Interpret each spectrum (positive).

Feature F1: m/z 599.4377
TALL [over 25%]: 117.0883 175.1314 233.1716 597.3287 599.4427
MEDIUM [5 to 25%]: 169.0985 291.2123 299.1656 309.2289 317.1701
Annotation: Best ion formula, uncertain: C30H63O11+. Some main peaks are unassigned, so the spectrum may be mixed. Observed at 304 s.

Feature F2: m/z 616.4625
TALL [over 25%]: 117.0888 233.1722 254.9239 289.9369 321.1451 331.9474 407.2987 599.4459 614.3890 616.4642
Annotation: Best ion formula, uncertain: C30H66NO11+. This scan alone may not settle the call. Some main peaks are unassigned, so the spectrum may be mixed. Observed at 305 s.

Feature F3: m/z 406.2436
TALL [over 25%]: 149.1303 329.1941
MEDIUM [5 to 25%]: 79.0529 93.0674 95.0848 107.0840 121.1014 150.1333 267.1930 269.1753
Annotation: Best ion formula, uncertain: C19H36NO8+. This scan alone may not settle the call. Some main peaks are unassigned, so the spectrum may be mixed. Observed at 317 s.

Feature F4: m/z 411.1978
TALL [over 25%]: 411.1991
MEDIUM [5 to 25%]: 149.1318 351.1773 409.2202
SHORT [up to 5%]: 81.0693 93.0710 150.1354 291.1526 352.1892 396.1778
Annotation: Best ion formula, uncertain: C19H32NaO8+. This scan alone may not settle the call. Observed at 320 s.
Fragment ions: 81.0693 C6H9+; 149.1318 C11H17+; 351.1773 C17H28NaO6+ loss of C2H4O2; 352.1892 C19H28O6+•; 411.1991 C19H32NaO8+ (precursor)

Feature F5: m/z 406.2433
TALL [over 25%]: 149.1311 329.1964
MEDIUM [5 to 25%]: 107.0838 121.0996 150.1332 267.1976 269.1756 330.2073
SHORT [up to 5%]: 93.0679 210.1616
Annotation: Best ion formula, uncertain: C19H36NO8+. This scan alone may not settle the call. Observed at 319 s.
Fragment ions: 149.1311 C11H17+; 269.1756 C15H25O4+ loss of C4H11NO4; 329.1964 C17H29O6+ loss of C2H7NO2

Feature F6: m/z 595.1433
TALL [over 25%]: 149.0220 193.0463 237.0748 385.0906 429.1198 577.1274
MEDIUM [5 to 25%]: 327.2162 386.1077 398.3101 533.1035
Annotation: Likely formula C30H26O13 ([M+H]+, ion C30H27O13+). Observed at 309 s.

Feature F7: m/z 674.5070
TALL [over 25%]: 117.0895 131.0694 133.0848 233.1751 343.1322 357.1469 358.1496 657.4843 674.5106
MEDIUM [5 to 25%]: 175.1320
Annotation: Unassigned. Observed at 320 s.

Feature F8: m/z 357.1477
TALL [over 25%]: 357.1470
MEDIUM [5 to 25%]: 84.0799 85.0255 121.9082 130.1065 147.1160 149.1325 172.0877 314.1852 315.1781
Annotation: Fragments with one fitting formula: 149.1325 C11H17+, 147.1160 C11H15+, 84.0799 C5H10N+. Often a marker: 84.0799 (lysine or pipecolate immonium); isomers are possible. Observed at 317 s.

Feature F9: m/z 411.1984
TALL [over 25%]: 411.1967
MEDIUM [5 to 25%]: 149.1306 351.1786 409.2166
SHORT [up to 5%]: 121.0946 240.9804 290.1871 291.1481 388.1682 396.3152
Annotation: Best ion formula, uncertain: C19H32NaO8+. This scan alone may not settle the call. Observed at 313 s.

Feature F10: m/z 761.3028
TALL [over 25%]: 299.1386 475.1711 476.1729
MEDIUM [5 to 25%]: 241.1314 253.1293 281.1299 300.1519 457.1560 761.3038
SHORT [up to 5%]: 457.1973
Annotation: Best ion formula, uncertain: C39H45N4O12+. Class: Tetrapyrroles and derivatives. Observed at 310 s.
Fragment ions: 241.1314 C12H19NO4+•; 253.1293 C11H17N4O3+; 299.1386 C17H19N2O3+; 457.1560 C18H25N4O10+; 761.3038 C39H45N4O12+ (precursor)
Candidates for C39H44N4O12 [M+H]+, with the chance of each: Bilirubin glucuronide, C=CC1=C(C)C(=Cc2[nH]c(Cc3[nH]c(C=C4NC(=O)C(C)=C4C=C)c(C)c3CCC(=O)O)c(CCC(=O)OC3OC(C(=O)O)C(O)C(O)C3O)c2C)NC1=O: 0.21; mono(glucosyluronic acid)bilirubin, C=CC1=C(C)C(=Cc2[nH]c(Cc3[nH]c(C=C4NC(=O)C(C)=C4C=C)c(C)c3CCC(=O)OC3OC(C(=O)O)C(O)C(O)C3O)c(CCC(=O)O)c2C)NC1=O: 0.11; C=CC1=C(C)C(=CC2=NC(Cc3[nH]c(C=C4NC(=O)C(C)=C4C=C)c(C)c3CCC(=O)OC3OC(C(=O)O)C(O)C(O)C3O)C(CCC(=O)O)=C2C)NC1=O: 0.06; C=CC1=C(C)C(=Cc2[nH]c(Cc3[nH]c(C=C4NC(=O)C(C)=C4C=C)c(C)c3CCC(=O)O)c(CCC(=O)OC3C(O)OC(C(=O)O)C(O)C3O)c2C)NC1=O: 0.05; not listed: 0.57

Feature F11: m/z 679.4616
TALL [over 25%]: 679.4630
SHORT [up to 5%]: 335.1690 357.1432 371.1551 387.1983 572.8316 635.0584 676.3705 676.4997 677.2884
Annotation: Best ion formula, uncertain: C33H68NaO12+. This ion alone may not settle the call. Observed at 321 s.

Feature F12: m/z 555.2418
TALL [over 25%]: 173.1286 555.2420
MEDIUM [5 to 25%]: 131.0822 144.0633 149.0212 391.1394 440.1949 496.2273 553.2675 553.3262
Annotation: Best ion formula, uncertain: C25H40NaO12+. This scan alone may not settle the call. Observed at 308 s.

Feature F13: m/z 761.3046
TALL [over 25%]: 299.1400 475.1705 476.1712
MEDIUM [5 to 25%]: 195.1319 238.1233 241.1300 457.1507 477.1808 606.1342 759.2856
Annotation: [M+H]+ of C39H44N4O12; a weak lead is C=CC1=C(C)C(=Cc2[nH]c(Cc3[nH]c(C=C4NC(=O)C(C)=C4C=C)c(C)c3CCC(=O)O)c(CCC(=O)OC3C(O)OC(C(=O)O)C(O)C3O)c2C)NC1=O or something close to it. Class: Tetrapyrroles and derivatives. Observed at 303 s.
Fragment ions: 238.1233 C16H16NO+; 241.1300 C10H17N4O3+; 299.1400 C17H19N2O3+; 475.1705 C23H27N2O9+; 606.1342 C29H24N3O12+ loss of C10H21N
Candidates for C39H44N4O12 [M+H]+, with the chance of each: Bilirubin glucuronide, C=CC1=C(C)C(=Cc2[nH]c(Cc3[nH]c(C=C4NC(=O)C(C)=C4C=C)c(C)c3CCC(=O)O)c(CCC(=O)OC3OC(C(=O)O)C(O)C(O)C3O)c2C)NC1=O: 0.22; mono(glucosyluronic acid)bilirubin, C=CC1=C(C)C(=Cc2[nH]c(Cc3[nH]c(C=C4NC(=O)C(C)=C4C=C)c(C)c3CCC(=O)OC3OC(C(=O)O)C(O)C(O)C3O)c(CCC(=O)O)c2C)NC1=O: 0.13; C=CC1=C(C)C(=Cc2[nH]c(Cc3[nH]c(C=C4NC(=O)C(C)=C4C=C)c(C)c3CCC(=O)O)c(CCC(=O)OC3C(O)OC(C(=O)O)C(O)C3O)c2C)NC1=O: 0.12; C=CC1=C(C)C(=Cc2[nH]c(Cc3[nH]c(C=C4NC(=O)C(C)=C4C=C)c(C)c3CCC(=O)OC3C(O)C(O)OC(C(=O)O)C3O)c(CCC(=O)O)c2C)NC1=O: 0.04; C=CC1=C(C)C(=Cc2[nH]c(Cc3[nH]c(C=C4NC(=O)C(C)=C4C=C)c(C)c3CCC(=O)O)c(CCC(=O)OC3C(O)C(O)OC(C(=O)O)C3O)c2C)NC1=O: 0.03; not listed: 0.46

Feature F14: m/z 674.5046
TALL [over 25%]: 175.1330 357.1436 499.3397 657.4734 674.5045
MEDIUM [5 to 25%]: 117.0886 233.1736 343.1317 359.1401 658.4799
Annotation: Best ion formula, uncertain: C33H72NO12+. This scan alone may not settle the call. Observed at 322 s.

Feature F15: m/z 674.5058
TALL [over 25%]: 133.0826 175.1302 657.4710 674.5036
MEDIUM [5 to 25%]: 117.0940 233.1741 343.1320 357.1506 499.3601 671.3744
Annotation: Composition C33H72NO12+; not identified further. This scan alone may not settle the call. Observed at 321 s.

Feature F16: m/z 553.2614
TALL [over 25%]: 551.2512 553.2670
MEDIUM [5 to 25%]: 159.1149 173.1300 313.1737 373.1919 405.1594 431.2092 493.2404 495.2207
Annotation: Losses from the precursor: C2H4O2 to 493.2404. Observed at 313 s.

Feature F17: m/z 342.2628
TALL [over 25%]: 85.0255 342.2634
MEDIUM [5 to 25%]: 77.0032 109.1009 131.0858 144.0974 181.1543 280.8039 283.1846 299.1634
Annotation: Best ion formula, uncertain: C19H36NO4+. Observed at 308 s.

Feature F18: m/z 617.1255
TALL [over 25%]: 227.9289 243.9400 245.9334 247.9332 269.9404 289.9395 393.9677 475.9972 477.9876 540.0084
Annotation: Best ion formula, uncertain: C30H26NaO13+. This ion alone may not settle the call. Some main peaks are unassigned, so the spectrum may be mixed. Observed at 308 s.

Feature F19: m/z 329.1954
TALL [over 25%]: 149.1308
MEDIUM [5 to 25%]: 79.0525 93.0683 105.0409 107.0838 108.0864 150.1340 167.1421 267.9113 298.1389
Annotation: Best ion formula, uncertain: C17H29O6+. This scan alone may not settle the call. Some main peaks are unassigned, so the spectrum may be mixed. Observed at 319 s.

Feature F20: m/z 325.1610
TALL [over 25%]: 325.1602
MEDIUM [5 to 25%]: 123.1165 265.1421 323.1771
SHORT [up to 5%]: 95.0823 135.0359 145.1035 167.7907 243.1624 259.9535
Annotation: Best ion formula, uncertain: C15H26NaO6+. This scan alone may not settle the call. Observed at 304 s.

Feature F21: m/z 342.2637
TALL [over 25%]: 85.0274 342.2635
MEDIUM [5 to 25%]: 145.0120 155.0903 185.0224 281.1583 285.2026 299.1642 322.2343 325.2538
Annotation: Best ion formula, uncertain: C19H36NO4+. Observed at 306 s.

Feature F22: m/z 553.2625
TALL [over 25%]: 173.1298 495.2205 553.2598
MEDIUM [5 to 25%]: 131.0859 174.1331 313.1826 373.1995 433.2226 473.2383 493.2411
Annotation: Best ion formula, uncertain: C26H42NaO11+. This scan alone may not settle the call. Observed at 311 s.
Fragment ions: 131.0859 C10H11+; 373.1995 C20H30NaO5+ loss of C6H12O6; 433.2226 C24H33O7+ loss of C2H9NaO4; 473.2383 C23H37O10+ loss of C3H5NaO; 553.2598 C26H42NaO11+ (precursor)

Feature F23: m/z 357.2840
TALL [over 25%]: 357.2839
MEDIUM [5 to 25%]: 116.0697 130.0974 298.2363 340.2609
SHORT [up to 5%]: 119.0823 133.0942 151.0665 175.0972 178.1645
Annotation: Best ion formula, uncertain: C18H37N4O3+. The call may need more than this one scan. Observed at 302 s.

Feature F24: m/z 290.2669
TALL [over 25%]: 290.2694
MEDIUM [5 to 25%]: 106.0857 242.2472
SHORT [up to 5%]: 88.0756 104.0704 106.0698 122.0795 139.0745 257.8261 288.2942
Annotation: Best ion formula, uncertain: C16H36NO3+. This scan alone may not settle the call. Observed at 317 s.
Fragment ions: 88.0756 C4H10NO+; 104.0704 C4H10NO2+ loss of C12H26O; 106.0857 C4H12NO2+ loss of C12H24O; 242.2472 C15H32NO+ loss of CH4O2; 290.2694 C16H36NO3+ (precursor)

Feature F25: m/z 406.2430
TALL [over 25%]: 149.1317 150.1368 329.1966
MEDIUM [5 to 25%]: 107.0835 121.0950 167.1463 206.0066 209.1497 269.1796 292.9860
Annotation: Best ion formula, uncertain: C19H36NO8+. This scan alone may not settle the call. Observed at 320 s.
Fragment ions: 149.1317 C11H17+; 329.1966 C17H29O6+ loss of C2H7NO2

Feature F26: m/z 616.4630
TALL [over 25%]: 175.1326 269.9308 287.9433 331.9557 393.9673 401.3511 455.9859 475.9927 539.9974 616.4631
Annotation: Best ion formula, uncertain: C30H66NO11+. This scan alone may not settle the call. Some main peaks are unassigned, so the spectrum may be mixed. Observed at 303 s.

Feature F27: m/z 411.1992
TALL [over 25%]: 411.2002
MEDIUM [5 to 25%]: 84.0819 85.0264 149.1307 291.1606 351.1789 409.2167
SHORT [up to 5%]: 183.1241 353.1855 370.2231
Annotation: Losses from the precursor: C2H4O2 to 351.1789. Observed at 312 s.

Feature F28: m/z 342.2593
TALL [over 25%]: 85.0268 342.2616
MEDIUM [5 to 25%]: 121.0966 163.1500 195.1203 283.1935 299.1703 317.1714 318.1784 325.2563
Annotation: Fragments with one fitting formula: 121.0966 C4H13N2O2+. Observed at 307 s.

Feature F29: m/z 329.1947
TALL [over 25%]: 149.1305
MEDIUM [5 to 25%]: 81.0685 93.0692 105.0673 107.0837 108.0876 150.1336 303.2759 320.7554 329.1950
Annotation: Composition C17H29O6+; not identified further. This scan alone may not settle the call. Some main peaks are unassigned, so the spectrum may be mixed. Observed at 318 s.

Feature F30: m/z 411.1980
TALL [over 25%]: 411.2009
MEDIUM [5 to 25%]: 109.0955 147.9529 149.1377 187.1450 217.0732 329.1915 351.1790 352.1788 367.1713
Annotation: Composition C19H32NaO8+; not identified further. This scan alone may not settle the call. Observed at 311 s.

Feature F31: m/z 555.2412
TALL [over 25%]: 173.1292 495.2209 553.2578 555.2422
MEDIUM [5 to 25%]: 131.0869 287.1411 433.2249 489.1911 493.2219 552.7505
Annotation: Best ion formula, uncertain: C25H40NaO12+. This ion alone may not settle the call. Observed at 310 s.

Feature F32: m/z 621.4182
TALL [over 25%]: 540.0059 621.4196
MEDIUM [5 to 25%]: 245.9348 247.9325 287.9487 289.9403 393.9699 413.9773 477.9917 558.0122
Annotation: Best ion formula, uncertain: C30H62NaO11+. This ion alone may not settle the call. Observed at 304 s.

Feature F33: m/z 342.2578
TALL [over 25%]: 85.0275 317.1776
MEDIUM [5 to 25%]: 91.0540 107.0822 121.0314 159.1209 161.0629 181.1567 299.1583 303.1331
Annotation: Fragments with one fitting formula: 91.0540 C7H7+, 85.0275 C4H5O2+. Often a marker: 91.0540 (benzyl or tropylium); isomers are possible. Observed at 310 s.

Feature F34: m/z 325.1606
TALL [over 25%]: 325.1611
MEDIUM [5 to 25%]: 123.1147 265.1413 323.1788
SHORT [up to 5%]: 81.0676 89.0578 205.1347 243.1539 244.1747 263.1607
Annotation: Best ion formula, uncertain: C15H26NaO6+. This scan alone may not settle the call. Observed at 305 s.
Fragment ions: 263.1607 C14H24NaO3+ loss of CH2O3; 265.1413 C13H22NaO4+ loss of C2H4O2; 325.1611 C15H26NaO6+ (precursor)

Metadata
Sample origin: Homo sapiens
Mass spectrometer: maXis
Study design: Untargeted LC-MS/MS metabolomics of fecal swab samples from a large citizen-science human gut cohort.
Clinical group: unhealthy (not otherwise specified)
Extract: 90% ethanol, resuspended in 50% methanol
Material: feces
Study: AmericanGut3K dataset
